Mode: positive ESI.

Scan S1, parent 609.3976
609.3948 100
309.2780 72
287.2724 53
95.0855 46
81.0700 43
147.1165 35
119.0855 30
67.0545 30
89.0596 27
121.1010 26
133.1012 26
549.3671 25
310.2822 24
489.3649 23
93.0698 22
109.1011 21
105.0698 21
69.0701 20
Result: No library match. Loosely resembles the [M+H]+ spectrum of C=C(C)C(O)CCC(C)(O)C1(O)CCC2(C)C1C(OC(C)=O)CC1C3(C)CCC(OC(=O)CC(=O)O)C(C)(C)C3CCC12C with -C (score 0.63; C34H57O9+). No confident formula. Small ions: 147.1165 C11H15+, 119.0855 C9H11+, 109.1011 C8H13+, 105.0698 C8H9+, 95.0855 C7H11+, 93.0698 C7H9+, 89.0596 C4H9O2+, 81.0700 C6H9+, 69.0701 C5H9+, 67.0545 C5H7+. Observed at 8.2 min.

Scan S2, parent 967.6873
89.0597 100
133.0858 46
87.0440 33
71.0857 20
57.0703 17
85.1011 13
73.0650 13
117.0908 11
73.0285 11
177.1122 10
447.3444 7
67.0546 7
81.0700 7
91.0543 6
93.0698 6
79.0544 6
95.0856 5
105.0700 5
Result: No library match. No confident formula. Small ions: 117.0908 C6H13O2+, 105.0700 C8H9+, 95.0856 C7H11+, 93.0698 C7H9+, 91.0543 C7H7+, 89.0597 C4H9O2+, 87.0440 C4H7O2+, 85.1011 C6H13+, 81.0700 C6H9+, 79.0544 C6H7+, 73.0650 C4H9O+, 73.0285 C3H5O2+, 71.0857 C5H11+, 67.0546 C5H7+, 57.0703 C4H9+. Observed at 8.2 min.

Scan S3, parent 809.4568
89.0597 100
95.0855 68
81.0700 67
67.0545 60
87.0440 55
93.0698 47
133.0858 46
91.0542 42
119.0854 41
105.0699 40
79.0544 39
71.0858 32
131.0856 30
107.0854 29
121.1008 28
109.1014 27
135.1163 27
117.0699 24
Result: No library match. No confident formula. Small ions: 135.1163 C10H15+, 131.0856 C10H11+, 119.0854 C9H11+, 117.0699 C9H9+, 109.1014 C8H13+, 107.0854 C8H11+, 105.0699 C8H9+, 95.0855 C7H11+, 93.0698 C7H9+, 91.0542 C7H7+, 89.0597 C4H9O2+, 87.0440 C4H7O2+, 81.0700 C6H9+, 79.0544 C6H7+, 71.0858 C5H11+, 67.0545 C5H7+. Observed at 8.2 min.

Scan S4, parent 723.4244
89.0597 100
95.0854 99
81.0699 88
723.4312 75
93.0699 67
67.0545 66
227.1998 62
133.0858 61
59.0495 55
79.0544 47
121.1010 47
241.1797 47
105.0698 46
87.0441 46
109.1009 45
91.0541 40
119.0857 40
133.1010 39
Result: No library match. No confident formula. Small ions: 119.0857 C9H11+, 109.1009 C8H13+, 105.0698 C8H9+, 95.0854 C7H11+, 93.0699 C7H9+, 91.0541 C7H7+, 89.0597 C4H9O2+, 87.0441 C4H7O2+, 81.0699 C6H9+, 79.0544 C6H7+, 67.0545 C5H7+, 59.0495 C3H7O+. Observed at 8.2 min.

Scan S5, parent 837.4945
89.0597 100 C4H9O2+
95.0854 50 C7H11+
133.0859 45
81.0700 41 C6H9+
67.0545 38 C5H7+
87.0441 38 C4H7O2+
93.0700 35 C7H9+
121.1011 27
71.0857 26 C5H11+
107.0854 26 C8H11+
119.0855 25 C9H11+
109.1013 23 C8H13+
105.0698 21 C8H9+
91.0540 21 C7H7+
79.0542 20 C6H7+
135.1164 19 C10H15+
57.0703 19 C4H9+
177.1118 18 C8H17O4+
Result: Ion formula probably C40H78KO15+. Another ion of the same compound would help confirm this. (p = 0.52). Observed at 8.1 min.

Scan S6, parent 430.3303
120.0807 100 C8H10N+
166.0862 74 C9H12NO2+
90.9766 10
95.0855 7 C7H11+
135.1165 6 C10H15+
158.9641 6
275.2726 5 C20H35+ (loss of C7H9NO3)
226.9518 5
81.0699 4 C6H9+
109.1012 4 C8H13+
293.2832 4
69.0702 4
83.0856 3
97.1011 3
167.0896 3
149.1325 3
121.0840 3
67.0545 2
Result: A weak lead: FA 18:1 amide of phenylalanine, C27H43NO3, [M+H]+. (p = 0.52). Observed at 8.1 min.

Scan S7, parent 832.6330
89.0597 100 C4H9O2+
133.0859 49
81.0700 34 C6H9+
95.0854 33 C7H11+
121.1011 29
71.0857 28 C5H11+
57.0703 27 C4H9+
135.1167 22 C10H15+
109.1011 22 C8H13+
395.3673 21 C29H47+
67.0545 18 C5H7+
85.1011 17 C6H13+
133.1013 17
93.0698 16 C7H9+
87.0441 15 C4H7O2+
107.0854 14 C8H11+
149.1324 14 C11H17+
177.1120 14 C8H17O4+
Result: [M+NH4]+ of C42H86O14; a weak lead is CCCCCCCCCCCCCCCCOCCOCCOCCOCCOCCOCCOCCOCCOCCOCCOCCOCCOCCO or something close to it. Class: Organooxygen compounds. A better scan would help confirm this. (p = 0.51). Observed at 8.1 min.
Ranked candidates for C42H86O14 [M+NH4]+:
  51% CCCCCCCCCCCCCCCCOCCOCCOCCOCCOCCOCCOCCOCCOCCOCCOCCOCCOCCO
  49% none of these

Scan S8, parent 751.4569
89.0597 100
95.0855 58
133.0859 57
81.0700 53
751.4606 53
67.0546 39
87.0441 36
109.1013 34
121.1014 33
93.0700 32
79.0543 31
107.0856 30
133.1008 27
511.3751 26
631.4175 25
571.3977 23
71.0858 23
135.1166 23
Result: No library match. Formula candidates: C36H67N2O14+, score 0.09. Small ions: 135.1166 C10H15+, 109.1013 C8H13+, 107.0856 C8H11+, 95.0855 C7H11+, 93.0700 C7H9+, 89.0597 C4H9O2+, 87.0441 C4H7O2+, 81.0700 C6H9+, 79.0543 C6H7+, 71.0858 C5H11+, 67.0546 C5H7+. Observed at 8.1 min.

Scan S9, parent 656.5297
89.0597 100
133.0858 52
71.0857 26 C5H11+
57.0703 21 C4H9+
85.1012 18 C6H13+
177.1120 14
73.0650 9 C4H9O+
97.1011 8 C7H13+
87.0440 8 C4H7O2+
117.0908 7 C6H13O2+
83.0856 6 C6H11+
69.0701 5 C5H9+
111.1169 4 C8H15+
447.3456 4
313.3087 3
59.0495 3
99.1166 2
90.0630 2
Result: [M+NH4]+ of C34H70O10; probably CCCCCCCCCCCCCCCCOCCOCCOCCOCCOCCOCCOCCOCCOCCO or a near isomer. (p = 0.71). Observed at 8.2 min.
Ranked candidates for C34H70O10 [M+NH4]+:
  71% CCCCCCCCCCCCCCCCOCCOCCOCCOCCOCCOCCOCCOCCOCCO
  29% none of these

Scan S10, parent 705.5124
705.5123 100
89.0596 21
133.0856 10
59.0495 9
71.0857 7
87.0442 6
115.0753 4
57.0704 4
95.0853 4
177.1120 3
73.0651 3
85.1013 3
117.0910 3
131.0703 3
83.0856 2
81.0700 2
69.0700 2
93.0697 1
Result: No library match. Formula candidates: C38H73O11+, score 0.47. Small ions: 131.0703 C6H11O3+, 117.0910 C6H13O2+, 115.0753 C6H11O2+, 95.0853 C7H11+, 93.0697 C7H9+, 89.0596 C4H9O2+, 87.0442 C4H7O2+, 85.1013 C6H13+, 83.0856 C6H11+, 81.0700 C6H9+, 73.0651 C4H9O+, 71.0857 C5H11+, 69.0700 C5H9+, 59.0495 C3H7O+, 57.0704 C4H9+. Observed at 8.2 min.

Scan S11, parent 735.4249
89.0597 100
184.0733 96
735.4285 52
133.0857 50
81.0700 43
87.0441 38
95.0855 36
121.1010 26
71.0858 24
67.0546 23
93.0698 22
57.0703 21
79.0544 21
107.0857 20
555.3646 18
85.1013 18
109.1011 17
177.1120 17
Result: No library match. No confident formula. Small ions: 109.1011 C8H13+, 107.0857 C8H11+, 95.0855 C7H11+, 93.0698 C7H9+, 89.0597 C4H9O2+, 87.0441 C4H7O2+, 85.1013 C6H13+, 81.0700 C6H9+, 79.0544 C6H7+, 71.0858 C5H11+, 67.0546 C5H7+, 57.0703 C4H9+. Observed at 8.1 min.

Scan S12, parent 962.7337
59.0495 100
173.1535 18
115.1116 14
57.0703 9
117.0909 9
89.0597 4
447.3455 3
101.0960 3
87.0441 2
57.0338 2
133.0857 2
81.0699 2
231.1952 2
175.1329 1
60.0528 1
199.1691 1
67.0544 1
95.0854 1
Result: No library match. No confident formula. Small ions: 173.1535 C10H21O2+, 117.0909 C6H13O2+, 115.1116 C7H15O+, 59.0495 C3H7O+, 57.0703 C4H9+. Observed at 8.2 min.

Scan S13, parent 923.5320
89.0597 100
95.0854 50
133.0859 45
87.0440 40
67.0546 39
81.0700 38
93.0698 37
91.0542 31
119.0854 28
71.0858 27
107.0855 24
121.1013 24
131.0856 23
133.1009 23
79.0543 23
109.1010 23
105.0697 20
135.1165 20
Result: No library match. No confident formula. Small ions: 135.1165 C10H15+, 131.0856 C10H11+, 119.0854 C9H11+, 109.1010 C8H13+, 107.0855 C8H11+, 105.0697 C8H9+, 95.0854 C7H11+, 93.0698 C7H9+, 91.0542 C7H7+, 89.0597 C4H9O2+, 87.0440 C4H7O2+, 81.0700 C6H9+, 79.0543 C6H7+, 71.0858 C5H11+, 67.0546 C5H7+. Observed at 8.0 min.

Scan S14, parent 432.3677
89.0597 100
95.0854 80 C7H11+
309.2777 58
133.0858 56
109.1011 45 C8H13+
81.0699 33 C6H9+
235.2420 28 C17H31+ (loss of C7H19NO5)
83.0856 25 C6H11+
239.2370 24 C16H31O+ (loss of C8H19NO4)
123.1166 22 C9H15+
97.1010 19 C7H13+
67.0545 17 C5H7+
69.0702 16 C5H9+
177.1122 13
111.1167 11 C8H15+
137.1319 11 C10H17+
125.1323 7 C9H17+
415.2506 7
Result: [M+NH4]+ of C24H46O5; a weak lead is 2-[2-(2-hydroxyethoxy)ethoxy]ethyl (Z)-octadec-9-enoate, CCCCCCCCC=CCCCCCCCC(=O)OCCOCCOCCO or something close to it. (p = 0.61). Observed at 8.2 min.
Ranked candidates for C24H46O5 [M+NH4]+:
  61% 2-[2-(2-hydroxyethoxy)ethoxy]ethyl (Z)-octadec-9-enoate, CCCCCCCCC=CCCCCCCCC(=O)OCCOCCOCCO
  39% none of these

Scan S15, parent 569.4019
569.4022 100 C30H58NaO8+ (precursor)
89.0597 13
133.0859 6
71.0857 3 C5H11+
177.1119 3
57.0702 3 C4H9+
85.1013 3 C6H13+
73.0651 2 C4H9O+
87.0441 2 C4H7O2+
59.0495 2 C3H7O+
117.0910 2 C6H13O2+
73.0286 1 C3H5O2+
287.1462 1 C12H24NaO6+
69.0702 1 C5H9+
227.2007 1 C14H27O2+
80.0545 1
83.0854 1 C6H11+
447.3478 1 C28H47O4+ (loss of C2H11NaO4)
Result: C30H58NaO8+; most likely C30H58O8 as [M+Na]+. No structure assigned. Another ion of the same compound would help confirm this. (p = 0.72). Observed at 8.1 min.

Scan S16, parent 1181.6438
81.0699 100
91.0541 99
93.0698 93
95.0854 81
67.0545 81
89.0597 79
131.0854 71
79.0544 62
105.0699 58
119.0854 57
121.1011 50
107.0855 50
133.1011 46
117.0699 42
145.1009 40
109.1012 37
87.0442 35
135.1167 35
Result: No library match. No confident formula. Small ions: 145.1009 C11H13+, 135.1167 C10H15+, 131.0854 C10H11+, 119.0854 C9H11+, 117.0699 C9H9+, 109.1012 C8H13+, 107.0855 C8H11+, 105.0699 C8H9+, 95.0854 C7H11+, 93.0698 C7H9+, 91.0541 C7H7+, 89.0597 C4H9O2+, 87.0442 C4H7O2+, 81.0699 C6H9+, 79.0544 C6H7+, 67.0545 C5H7+. Observed at 8.1 min.

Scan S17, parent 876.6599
89.0597 100 C4H9O2+
133.0859 47
87.0440 33 C4H7O2+
71.0858 23 C5H11+
57.0702 21 C4H9+
95.0854 17 C7H11+
81.0699 17 C6H9+
91.0543 13 C7H7+
177.1116 13 C8H17O4+
85.1013 13 C6H13+
135.1166 13 C10H15+
121.1010 12
67.0546 12 C5H7+
131.0855 11 C10H11+
107.0855 10 C8H11+
79.0544 10 C6H7+
119.0851 10 C9H11+
109.1012 10 C8H13+
Result: [M+NH4]+ of C44H90O15; a weak lead is CCCCCCCCCCCCCCCCOCCOCCOCCOCCOCCOCCOCCOCCOCCOCCOCCOCCOCCOCCO or something close to it. A better scan would help confirm this. (p = 0.51). Observed at 8.1 min.
Ranked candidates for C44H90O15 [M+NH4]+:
  34% CCCCCCCCCCCCCCCCOCCOCCOCCOCCOCCOCCOCCOCCOCCOCCOCCOCCOCCOCCO
  66% none of these

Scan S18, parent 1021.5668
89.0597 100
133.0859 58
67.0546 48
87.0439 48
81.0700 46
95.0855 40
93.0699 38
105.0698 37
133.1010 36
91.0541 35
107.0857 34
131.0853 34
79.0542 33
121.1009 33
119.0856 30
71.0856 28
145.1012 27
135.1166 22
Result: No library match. No confident formula. Small ions: 145.1012 C11H13+, 135.1166 C10H15+, 131.0853 C10H11+, 119.0856 C9H11+, 107.0857 C8H11+, 105.0698 C8H9+, 95.0855 C7H11+, 93.0699 C7H9+, 91.0541 C7H7+, 89.0597 C4H9O2+, 87.0439 C4H7O2+, 81.0700 C6H9+, 79.0542 C6H7+, 71.0856 C5H11+, 67.0546 C5H7+. Observed at 8.2 min.

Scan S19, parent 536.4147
227.2005 100 C14H27O2+
143.1066 96 C8H15O2+
171.1379 94 C10H19O2+
199.1690 84 C12H23O2+
89.0596 8
57.0703 7 C4H9+
311.2927 4
71.0857 4 C5H11+
133.0852 4
228.2040 4
69.0701 3
97.1008 3
59.0495 3
87.0440 2
67.0546 2
454.8220 2
358.7870 2
172.1407 2
Result: [M+NH4]+ of C28H54O8; a weak lead is CCCCCCCCCCCC(=O)OCCOCCOCCOCCOCCOC(=O)CCCCC or something close to it. (p = 0.66). Observed at 8.2 min.
Ranked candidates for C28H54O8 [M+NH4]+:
  66% CCCCCCCCCCCC(=O)OCCOCCOCCOCCOCCOC(=O)CCCCC
  34% none of these

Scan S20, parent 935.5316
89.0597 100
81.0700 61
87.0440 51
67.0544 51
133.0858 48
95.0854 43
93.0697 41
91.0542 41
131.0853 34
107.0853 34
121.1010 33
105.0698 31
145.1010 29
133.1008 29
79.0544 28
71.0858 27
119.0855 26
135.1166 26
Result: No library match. No confident formula. Small ions: 145.1010 C11H13+, 135.1166 C10H15+, 131.0853 C10H11+, 119.0855 C9H11+, 107.0853 C8H11+, 105.0698 C8H9+, 95.0854 C7H11+, 93.0697 C7H9+, 91.0542 C7H7+, 89.0597 C4H9O2+, 87.0440 C4H7O2+, 81.0700 C6H9+, 79.0544 C6H7+, 71.0858 C5H11+, 67.0544 C5H7+. Observed at 8.2 min.

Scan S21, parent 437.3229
437.3253 100 C24H46NaO5+ (precursor)
95.0854 3 C7H11+
377.2635 3
81.0700 3 C6H9+
109.1011 2 C8H13+
227.2000 2 C14H27O2+
67.0544 2 C5H7+
123.1168 2 C9H15+
235.2419 1 C17H31+
71.0856 1 C5H11+
97.1011 1 C7H13+
98.9840 1
69.0701 1 C5H9+
377.3030 1 C22H42NaO3+ (loss of C2H4O2)
57.0703 1 C4H9+
89.0596 1
Result: Ion formula probably C24H46NaO5+. (p = 0.62). Observed at 8.2 min.

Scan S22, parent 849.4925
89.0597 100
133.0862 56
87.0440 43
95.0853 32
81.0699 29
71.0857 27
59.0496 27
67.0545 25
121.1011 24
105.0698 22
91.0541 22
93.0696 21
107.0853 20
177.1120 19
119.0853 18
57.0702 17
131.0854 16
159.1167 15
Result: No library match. No confident formula. Small ions: 159.1167 C12H15+, 131.0854 C10H11+, 119.0853 C9H11+, 107.0853 C8H11+, 105.0698 C8H9+, 95.0853 C7H11+, 93.0696 C7H9+, 91.0541 C7H7+, 89.0597 C4H9O2+, 87.0440 C4H7O2+, 81.0699 C6H9+, 71.0857 C5H11+, 67.0545 C5H7+, 59.0496 C3H7O+, 57.0702 C4H9+. Observed at 8.2 min.

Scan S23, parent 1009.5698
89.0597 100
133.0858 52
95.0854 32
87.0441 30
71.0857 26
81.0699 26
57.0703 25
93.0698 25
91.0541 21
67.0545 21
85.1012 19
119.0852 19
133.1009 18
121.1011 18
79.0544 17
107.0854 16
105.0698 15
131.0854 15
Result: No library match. No confident formula. Small ions: 131.0854 C10H11+, 119.0852 C9H11+, 107.0854 C8H11+, 105.0698 C8H9+, 95.0854 C7H11+, 93.0698 C7H9+, 91.0541 C7H7+, 89.0597 C4H9O2+, 87.0441 C4H7O2+, 85.1012 C6H13+, 81.0699 C6H9+, 79.0544 C6H7+, 71.0857 C5H11+, 67.0545 C5H7+, 57.0703 C4H9+. Observed at 8.0 min.

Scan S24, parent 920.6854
89.0597 100 C4H9O2+
133.0857 50
87.0441 25 C4H7O2+
57.0703 20 C4H9+
71.0858 20 C5H11+
95.0855 17 C7H11+
81.0699 15 C6H9+
85.1012 15 C6H13+
67.0544 13 C5H7+
93.0696 13 C7H9+
121.1010 12
177.1121 12 C8H17O4+
109.1012 11 C8H13+
73.0649 11 C4H9O+
117.0911 9 C6H13O2+
107.0852 9 C8H11+
119.0853 8 C9H11+
79.0543 8 C6H7+
Result: C46H98NO16+; most likely C46H94O16 as [M+NH4]+. No structure assigned. A better scan would help confirm this. (p = 0.85). Observed at 8.1 min.
Ranked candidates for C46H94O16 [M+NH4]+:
  30% CCCCCCCCCCCCCCCCOCCOCCOCCOCCOCCOCCOCCOCCOCCOCCOCCOCCOCCOCCOCCO
  70% none of these

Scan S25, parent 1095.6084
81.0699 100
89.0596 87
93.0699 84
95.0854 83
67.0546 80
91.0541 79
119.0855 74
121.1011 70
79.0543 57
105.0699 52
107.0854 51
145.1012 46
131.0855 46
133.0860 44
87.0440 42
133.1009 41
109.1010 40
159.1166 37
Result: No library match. No confident formula. Small ions: 159.1166 C12H15+, 145.1012 C11H13+, 131.0855 C10H11+, 119.0855 C9H11+, 109.1010 C8H13+, 107.0854 C8H11+, 105.0699 C8H9+, 95.0854 C7H11+, 93.0699 C7H9+, 91.0541 C7H7+, 89.0596 C4H9O2+, 87.0440 C4H7O2+, 81.0699 C6H9+, 79.0543 C6H7+, 67.0546 C5H7+. Observed at 8.1 min.

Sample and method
Organism: Homo sapiens
Instrument: Q Exactive
Study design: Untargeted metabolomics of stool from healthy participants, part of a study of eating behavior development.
Sample metadata: clinical group: healthy; extract: ethanol-water (9:1); method: C18 RP-UHPLC, Q Exactive, positive mode; material: stool
Title: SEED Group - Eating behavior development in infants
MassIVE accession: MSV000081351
